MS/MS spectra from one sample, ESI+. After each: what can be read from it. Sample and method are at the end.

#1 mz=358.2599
peak_mz = 83.087 I = 0.380
peak_mz = 95.086 I = 0.308 ion = C7H11+
peak_mz = 97.065 I = 0.316 ion = C6H9O+
peak_mz = 99.044 I = 0.412 ion = C5H7O2+
peak_mz = 107.086 I = 0.303 ion = C8H11+
peak_mz = 125.096 I = 0.576 ion = C8H13O+
peak_mz = 143.070 I = 0.412 ion = C7H11O3+
peak_mz = 209.117 I = 0.939
peak_mz = 245.138 I = 0.615 ion = C12H21O5+ (loss of C7H15N)
peak_mz = 295.190 I = 1.000 ion = C17H27O4+ (loss of C2H9NO)
What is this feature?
Tentative composition C19H36NO5+. This scan alone may not settle the call. Estimated probability 0.78. Eluted at 202 s.

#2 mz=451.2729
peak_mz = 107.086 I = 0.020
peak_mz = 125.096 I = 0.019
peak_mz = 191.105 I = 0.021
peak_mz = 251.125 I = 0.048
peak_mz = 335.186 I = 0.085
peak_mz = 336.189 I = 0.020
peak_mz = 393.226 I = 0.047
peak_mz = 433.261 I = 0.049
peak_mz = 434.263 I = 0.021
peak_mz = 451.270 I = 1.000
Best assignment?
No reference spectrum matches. Formula: undetermined. Small ions: 125.096 C8H13O+, 107.086 C8H11+. Eluted at 202 s.

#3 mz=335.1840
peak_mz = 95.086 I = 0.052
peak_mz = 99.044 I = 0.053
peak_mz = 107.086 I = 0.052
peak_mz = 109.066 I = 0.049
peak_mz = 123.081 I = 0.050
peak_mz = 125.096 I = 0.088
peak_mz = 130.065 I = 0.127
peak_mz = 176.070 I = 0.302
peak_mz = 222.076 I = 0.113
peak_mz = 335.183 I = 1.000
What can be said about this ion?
Tentative composition C17H28NaO5+. This scan alone may not settle the call. Eluted at 203 s.

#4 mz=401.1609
peak_mz = 99.044 I = 0.500 ion = C5H7O2+
peak_mz = 123.044 I = 0.343 ion = C7H7O2+
peak_mz = 123.081 I = 0.359 ion = C8H11O+
peak_mz = 125.096 I = 0.356 ion = C8H13O+
peak_mz = 165.091 I = 0.497 ion = C10H13O2+
peak_mz = 167.070 I = 0.491 ion = C9H11O3+
peak_mz = 315.085 I = 0.367 ion = C17H15O6+ (loss of C5H10O)
peak_mz = 330.110 I = 0.550 ion = C18H18O6+•
peak_mz = 349.201 I = 1.000
peak_mz = 383.149 I = 0.367 ion = C22H23O6+ (loss of H2O)
Annotation?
Tentative composition C22H25O7+. Estimated probability 0.57. Eluted at 203 s.

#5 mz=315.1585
peak_mz = 99.044 I = 0.027
peak_mz = 105.070 I = 0.029
peak_mz = 107.049 I = 1.000 ion = C7H7O+
peak_mz = 108.053 I = 0.084
peak_mz = 133.065 I = 0.631 ion = C9H9O+ (loss of C10H14O3)
peak_mz = 134.068 I = 0.071
peak_mz = 149.060 I = 0.048 ion = C9H9O2+ (loss of C10H14O2)
peak_mz = 177.090 I = 0.041
peak_mz = 191.107 I = 0.046 ion = C12H15O2+ (loss of C7H8O2)
peak_mz = 242.175 I = 0.494
What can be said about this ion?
Likely Platyphyllonol, O=C(CCc1ccc(O)cc1)CC(O)CCc1ccc(O)cc1 or a close isomer (C19H22O4, [M+H]+). Likely class: Diarylheptanoids. Estimated probability 0.74. Eluted at 204 s.
Possible structures for C19H22O4 [M+H]+ (probability): 0.49 Platyphyllonol, O=C(CCc1ccc(O)cc1)CC(O)CCc1ccc(O)cc1 | 0.51 not listed

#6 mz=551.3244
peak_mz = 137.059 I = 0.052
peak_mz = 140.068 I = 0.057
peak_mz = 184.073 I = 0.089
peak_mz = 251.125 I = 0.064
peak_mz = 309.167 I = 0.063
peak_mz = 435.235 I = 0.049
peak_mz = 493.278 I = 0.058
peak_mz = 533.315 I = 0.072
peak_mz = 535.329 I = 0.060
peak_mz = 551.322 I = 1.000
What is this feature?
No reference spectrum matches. Formula: undetermined. Precursor loses H2O to 533.315. Eluted at 206 s.

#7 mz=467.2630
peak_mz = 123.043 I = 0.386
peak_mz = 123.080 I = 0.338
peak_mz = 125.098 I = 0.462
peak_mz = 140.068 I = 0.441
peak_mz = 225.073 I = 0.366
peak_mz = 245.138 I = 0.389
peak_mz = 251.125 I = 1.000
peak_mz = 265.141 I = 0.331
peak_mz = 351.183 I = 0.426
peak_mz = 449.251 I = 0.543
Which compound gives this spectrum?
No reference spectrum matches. Formula: undetermined. Small ions: 123.080 C8H11O+. Eluted at 207 s.

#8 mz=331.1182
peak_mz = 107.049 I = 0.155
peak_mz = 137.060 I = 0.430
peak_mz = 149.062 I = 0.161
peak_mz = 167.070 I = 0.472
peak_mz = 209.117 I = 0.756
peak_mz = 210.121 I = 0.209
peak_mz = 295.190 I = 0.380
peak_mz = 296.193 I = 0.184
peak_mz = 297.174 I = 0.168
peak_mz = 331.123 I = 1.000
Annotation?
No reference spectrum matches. Ranked ion formulas (unconfirmed): C18H19O6+ (score 0.69, explains 62%). Top candidate: [M+H]+ of C18H18O6. Under C18H19O6+: main product ions: 167.070 C9H11O3+, 137.060 C8H9O2+, 107.049 C7H7O+. Eluted at 207 s.

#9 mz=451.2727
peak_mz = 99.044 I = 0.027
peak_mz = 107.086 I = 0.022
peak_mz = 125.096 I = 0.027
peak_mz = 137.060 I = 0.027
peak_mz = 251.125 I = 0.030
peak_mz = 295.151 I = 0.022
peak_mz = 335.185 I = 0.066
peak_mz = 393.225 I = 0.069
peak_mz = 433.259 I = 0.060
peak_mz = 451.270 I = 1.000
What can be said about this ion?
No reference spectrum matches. Formula: undetermined. Small ions: 125.096 C8H13O+, 107.086 C8H11+, 99.044 C5H7O2+. Eluted at 208 s.

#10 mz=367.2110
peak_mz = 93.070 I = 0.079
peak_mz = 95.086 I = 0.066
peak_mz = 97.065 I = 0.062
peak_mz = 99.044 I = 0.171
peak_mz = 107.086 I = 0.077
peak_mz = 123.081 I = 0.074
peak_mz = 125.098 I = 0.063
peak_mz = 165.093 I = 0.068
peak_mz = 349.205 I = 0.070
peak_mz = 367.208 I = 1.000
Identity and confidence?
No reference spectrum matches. Formula: undetermined. Small ions: 123.081 C8H11O+, 107.086 C8H11+, 99.044 C5H7O2+, 97.065 C6H9O+, 95.086 C7H11+, 93.070 C7H9+. Eluted at 209 s.

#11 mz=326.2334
peak_mz = 76.040 I = 1.000 ion = C2H6NO2+
peak_mz = 81.070 I = 0.650 ion = C6H9+
peak_mz = 95.086 I = 0.703 ion = C7H11+
peak_mz = 107.086 I = 0.331 ion = C8H11+
peak_mz = 109.101 I = 0.430 ion = C8H13+
peak_mz = 121.101 I = 0.422 ion = C9H13+
peak_mz = 123.081 I = 0.326 ion = C8H11O+
peak_mz = 123.117 I = 0.484 ion = C9H15+
peak_mz = 202.107 I = 0.417 ion = C9H16NO4+ (loss of C9H16)
peak_mz = 251.201 I = 0.356 ion = C16H27O2+ (loss of C2H5NO2)
Identity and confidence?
A weak lead: FA 16:2;O amide of glycine, C18H31NO4, [M+H]+. Estimated probability 0.67. Eluted at 209 s.

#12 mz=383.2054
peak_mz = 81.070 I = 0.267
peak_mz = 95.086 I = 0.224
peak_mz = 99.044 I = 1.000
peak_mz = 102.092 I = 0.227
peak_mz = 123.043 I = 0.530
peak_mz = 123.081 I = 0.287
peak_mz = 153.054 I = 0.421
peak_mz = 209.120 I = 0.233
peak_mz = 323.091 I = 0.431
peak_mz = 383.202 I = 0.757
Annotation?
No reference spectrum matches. Formula: undetermined. Small ions: 123.081 C8H11O+, 102.092 C5H12NO+, 99.044 C5H7O2+, 95.086 C7H11+, 81.070 C6H9+. Eluted at 210 s.

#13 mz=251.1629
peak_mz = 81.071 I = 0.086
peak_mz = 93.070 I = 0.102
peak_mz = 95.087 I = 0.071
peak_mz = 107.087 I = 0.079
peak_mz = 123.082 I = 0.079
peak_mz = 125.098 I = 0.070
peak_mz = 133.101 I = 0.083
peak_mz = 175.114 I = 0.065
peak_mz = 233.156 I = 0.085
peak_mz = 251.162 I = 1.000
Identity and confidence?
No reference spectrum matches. Formula: undetermined. Small ions: 133.101 C10H13+, 93.070 C7H9+. Eluted at 211 s.

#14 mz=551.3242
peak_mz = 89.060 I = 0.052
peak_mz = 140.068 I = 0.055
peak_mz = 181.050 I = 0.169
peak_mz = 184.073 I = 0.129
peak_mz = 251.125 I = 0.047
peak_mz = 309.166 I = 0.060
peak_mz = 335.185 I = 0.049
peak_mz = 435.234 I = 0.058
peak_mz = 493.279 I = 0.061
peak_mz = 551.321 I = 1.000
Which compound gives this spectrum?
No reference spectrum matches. Formula: undetermined. Small ions: 89.060 C4H9O2+. Often a marker: 89.060 (polyethylene glycol unit); isomers are possible. Eluted at 212 s.

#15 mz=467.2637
peak_mz = 99.045 I = 0.090 ion = C5H7O2+
peak_mz = 123.044 I = 0.113 ion = C7H7O2+
peak_mz = 125.096 I = 0.091 ion = C8H13O+
peak_mz = 251.125 I = 0.566 ion = C12H20NaO4+
peak_mz = 252.129 I = 0.097
peak_mz = 265.145 I = 0.136
peak_mz = 293.141 I = 0.097
peak_mz = 351.177 I = 0.113 ion = C17H28NaO6+ (loss of C6H12O2)
peak_mz = 449.251 I = 0.113 ion = C23H38NaO7+ (loss of H2O)
peak_mz = 467.260 I = 1.000 ion = precursor
What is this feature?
Tentative composition C23H40NaO8+. This scan alone may not settle the call. Estimated probability 0.52. Eluted at 212 s.

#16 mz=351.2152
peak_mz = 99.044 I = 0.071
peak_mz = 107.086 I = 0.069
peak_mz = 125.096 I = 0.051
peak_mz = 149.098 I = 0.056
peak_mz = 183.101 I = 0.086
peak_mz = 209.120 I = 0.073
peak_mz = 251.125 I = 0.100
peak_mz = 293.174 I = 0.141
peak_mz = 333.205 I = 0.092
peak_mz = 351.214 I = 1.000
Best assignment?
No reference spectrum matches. Formula: undetermined. Precursor loses H2O to 333.205. Small ions: 107.086 C8H11+, 99.044 C5H7O2+. Eluted at 214 s.

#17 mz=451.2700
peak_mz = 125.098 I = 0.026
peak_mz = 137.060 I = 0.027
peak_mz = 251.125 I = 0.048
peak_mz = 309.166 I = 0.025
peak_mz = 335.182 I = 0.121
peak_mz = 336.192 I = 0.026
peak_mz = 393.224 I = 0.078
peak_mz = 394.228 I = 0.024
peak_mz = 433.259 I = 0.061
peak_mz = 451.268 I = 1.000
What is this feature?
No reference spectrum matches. Formula: undetermined. Precursor loses H2O to 433.259. Eluted at 214 s.

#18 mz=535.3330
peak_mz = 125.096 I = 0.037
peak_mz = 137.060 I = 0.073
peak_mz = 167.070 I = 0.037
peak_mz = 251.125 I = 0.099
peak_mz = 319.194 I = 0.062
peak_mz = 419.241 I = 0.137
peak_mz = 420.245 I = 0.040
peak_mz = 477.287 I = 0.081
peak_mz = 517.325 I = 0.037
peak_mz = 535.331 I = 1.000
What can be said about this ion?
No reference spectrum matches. Formula: undetermined. Precursor loses H2O to 517.325. Small ions: 125.096 C8H13O+. Eluted at 216 s.

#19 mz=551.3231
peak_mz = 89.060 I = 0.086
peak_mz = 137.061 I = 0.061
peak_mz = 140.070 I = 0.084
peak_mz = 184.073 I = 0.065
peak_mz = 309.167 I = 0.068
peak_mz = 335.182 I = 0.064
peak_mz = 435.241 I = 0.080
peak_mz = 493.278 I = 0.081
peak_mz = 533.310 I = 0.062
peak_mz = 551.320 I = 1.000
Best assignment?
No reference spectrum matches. Formula: undetermined. Small ions: 89.060 C4H9O2+. Often a marker: 89.060 (polyethylene glycol unit); isomers are possible. Eluted at 218 s.

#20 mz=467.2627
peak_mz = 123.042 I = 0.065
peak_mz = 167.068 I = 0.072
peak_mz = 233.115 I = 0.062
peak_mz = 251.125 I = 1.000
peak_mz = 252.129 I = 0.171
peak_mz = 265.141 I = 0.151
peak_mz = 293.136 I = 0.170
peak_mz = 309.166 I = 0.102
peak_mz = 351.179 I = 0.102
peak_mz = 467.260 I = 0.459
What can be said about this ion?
Tentative composition C25H39O8+. This scan alone may not settle the call. Much of the strong signal is not assigned to this ion. Eluted at 218 s.

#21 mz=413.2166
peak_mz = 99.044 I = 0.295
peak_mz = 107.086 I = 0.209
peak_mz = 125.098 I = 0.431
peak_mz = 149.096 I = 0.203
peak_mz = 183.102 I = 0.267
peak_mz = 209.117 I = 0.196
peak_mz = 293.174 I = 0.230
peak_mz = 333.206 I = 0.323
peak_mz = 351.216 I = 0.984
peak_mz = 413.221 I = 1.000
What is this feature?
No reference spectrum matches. Formula: undetermined. Small ions: 149.096 C10H13O+, 107.086 C8H11+, 99.044 C5H7O2+. Eluted at 219 s.

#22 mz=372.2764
peak_mz = 83.086 I = 1.000 ion = C6H11+
peak_mz = 93.070 I = 0.486 ion = C7H9+
peak_mz = 97.102 I = 0.602 ion = C7H13+
peak_mz = 99.044 I = 0.594 ion = C5H7O2+
peak_mz = 107.086 I = 0.625 ion = C8H11+
peak_mz = 111.081 I = 0.583 ion = C7H11O+
peak_mz = 125.096 I = 0.888 ion = C8H13O+
peak_mz = 189.112 I = 0.568 ion = C9H17O4+ (loss of C11H21NO)
peak_mz = 291.196 I = 0.634 ion = C18H27O3+ (loss of C2H11NO2)
peak_mz = 309.211 I = 0.728
What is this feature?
Likely formula C20H34O5 ([M+NH4]+, ion C20H38NO5+). This scan alone may not settle the call. Estimated probability 0.72. Eluted at 219 s.

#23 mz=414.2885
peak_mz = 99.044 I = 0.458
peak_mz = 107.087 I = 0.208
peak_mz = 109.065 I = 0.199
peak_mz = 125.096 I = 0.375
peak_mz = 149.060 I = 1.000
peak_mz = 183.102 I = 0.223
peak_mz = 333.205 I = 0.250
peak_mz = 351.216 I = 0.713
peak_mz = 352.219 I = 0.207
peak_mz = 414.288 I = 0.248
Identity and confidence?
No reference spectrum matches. Formula: undetermined. Small ions: 125.096 C8H13O+, 109.065 C7H9O+, 99.044 C5H7O2+. Eluted at 219 s.

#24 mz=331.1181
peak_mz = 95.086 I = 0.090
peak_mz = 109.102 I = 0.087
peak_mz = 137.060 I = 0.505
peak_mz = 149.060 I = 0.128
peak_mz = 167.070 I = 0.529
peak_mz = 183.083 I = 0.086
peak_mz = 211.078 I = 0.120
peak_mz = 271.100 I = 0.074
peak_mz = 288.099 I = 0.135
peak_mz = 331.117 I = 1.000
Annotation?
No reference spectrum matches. Formula: undetermined. Small ions: 109.102 C8H13+, 95.086 C7H11+. Eluted at 219 s.

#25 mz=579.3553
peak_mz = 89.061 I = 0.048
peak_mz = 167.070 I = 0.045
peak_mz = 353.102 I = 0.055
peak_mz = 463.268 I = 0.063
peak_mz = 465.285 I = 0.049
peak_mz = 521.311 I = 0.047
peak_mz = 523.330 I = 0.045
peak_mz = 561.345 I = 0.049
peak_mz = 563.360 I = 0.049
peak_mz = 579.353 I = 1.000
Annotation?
Tentative composition C32H51O9+. This scan alone may not settle the call. Eluted at 219 s.

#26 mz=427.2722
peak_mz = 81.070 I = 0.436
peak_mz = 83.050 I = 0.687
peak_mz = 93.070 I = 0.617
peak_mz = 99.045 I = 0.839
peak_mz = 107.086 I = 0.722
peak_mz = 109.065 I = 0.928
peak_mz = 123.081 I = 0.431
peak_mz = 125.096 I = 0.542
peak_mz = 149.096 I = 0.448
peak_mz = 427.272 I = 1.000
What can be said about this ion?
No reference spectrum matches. Formula: undetermined. Small ions: 149.096 C10H13O+, 125.096 C8H13O+, 123.081 C8H11O+, 109.065 C7H9O+, 107.086 C8H11+, 99.045 C5H7O2+, 93.070 C7H9+, 83.050 C5H7O+, 81.070 C6H9+. Eluted at 221 s.

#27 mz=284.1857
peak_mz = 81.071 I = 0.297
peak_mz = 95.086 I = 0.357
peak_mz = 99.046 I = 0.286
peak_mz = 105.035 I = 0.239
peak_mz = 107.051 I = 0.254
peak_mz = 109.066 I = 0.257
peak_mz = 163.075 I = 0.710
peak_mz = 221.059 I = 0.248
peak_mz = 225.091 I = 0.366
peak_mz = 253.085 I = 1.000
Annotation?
Composition C15H26NO4+; not identified further. This scan alone may not settle the call. Much of the strong signal is not assigned to this ion. Eluted at 223 s.

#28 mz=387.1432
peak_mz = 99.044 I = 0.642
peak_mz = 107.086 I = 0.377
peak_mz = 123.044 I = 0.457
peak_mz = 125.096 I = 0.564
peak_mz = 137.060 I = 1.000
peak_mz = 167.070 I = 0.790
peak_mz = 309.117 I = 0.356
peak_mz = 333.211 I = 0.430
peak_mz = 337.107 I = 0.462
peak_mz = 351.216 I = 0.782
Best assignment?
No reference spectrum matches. Formula: undetermined. Small ions: 125.096 C8H13O+, 107.086 C8H11+, 99.044 C5H7O2+. Eluted at 223 s.

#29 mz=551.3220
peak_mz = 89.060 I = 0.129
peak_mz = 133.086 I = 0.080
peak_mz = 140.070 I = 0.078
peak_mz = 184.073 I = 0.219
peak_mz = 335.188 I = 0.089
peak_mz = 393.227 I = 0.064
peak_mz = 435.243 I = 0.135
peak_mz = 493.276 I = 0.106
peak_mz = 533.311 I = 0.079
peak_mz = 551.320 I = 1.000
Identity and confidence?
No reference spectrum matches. Formula: undetermined. Precursor loses H2O to 533.311. Small ions: 133.086 C6H13O3+, 89.060 C4H9O2+. Often a marker: 133.086 (polyethylene glycol unit), 89.060 (polyethylene glycol unit); isomers are possible. Eluted at 224 s.

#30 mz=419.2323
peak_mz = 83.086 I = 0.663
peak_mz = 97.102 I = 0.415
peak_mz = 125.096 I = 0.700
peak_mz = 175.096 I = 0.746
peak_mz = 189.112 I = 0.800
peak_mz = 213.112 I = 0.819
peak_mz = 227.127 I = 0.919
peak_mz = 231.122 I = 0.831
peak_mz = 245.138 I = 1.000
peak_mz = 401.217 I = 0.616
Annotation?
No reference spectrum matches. Formula: undetermined. Small ions: 125.096 C8H13O+, 97.102 C7H13+, 83.086 C6H11+. Eluted at 225 s.

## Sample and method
Listed for the study as a whole: Homo sapiens, environmental samples
Acquired on: Orbitrap (Q-Exactive)
Study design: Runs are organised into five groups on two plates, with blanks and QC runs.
Preparation in this study: Swab samples analysed by untargeted LC-MS/MS on a Q-Exactive Orbitrap.
Material: swab
Accession: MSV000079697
